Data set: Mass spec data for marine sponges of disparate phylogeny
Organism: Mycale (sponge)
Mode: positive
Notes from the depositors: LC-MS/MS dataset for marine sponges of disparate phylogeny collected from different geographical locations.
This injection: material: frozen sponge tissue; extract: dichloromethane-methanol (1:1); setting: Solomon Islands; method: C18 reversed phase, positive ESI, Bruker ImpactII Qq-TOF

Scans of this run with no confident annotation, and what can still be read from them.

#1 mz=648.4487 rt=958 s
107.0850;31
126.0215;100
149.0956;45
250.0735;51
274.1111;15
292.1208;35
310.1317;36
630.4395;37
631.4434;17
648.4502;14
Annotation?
Precursor loses H2O to 630.4395. Low-mass fragments fit 107.0850 C8H11+. Tentative formulas, best first: C34H66NO8S+, score 0.36.

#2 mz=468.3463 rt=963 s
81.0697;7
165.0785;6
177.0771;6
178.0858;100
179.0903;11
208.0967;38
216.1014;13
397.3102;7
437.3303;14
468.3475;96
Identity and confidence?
Tentative formulas, best first: C30H46NO3+, score 0.72. The first would be C30H45NO3 as [M+H]+. Under C30H46NO3+: fragment formulas: 397.3102 C27H41O2+, 216.1014 C13H14NO2+, 208.0967 C11H14NO3+, 178.0858 C10H12NO2+, 81.0697 C6H9+.

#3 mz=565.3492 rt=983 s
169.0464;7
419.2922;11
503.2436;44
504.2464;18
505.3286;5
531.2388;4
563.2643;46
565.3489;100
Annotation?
Ion C33H50NaO6+, likely [M+Na]+ of C33H50O6; structure open.
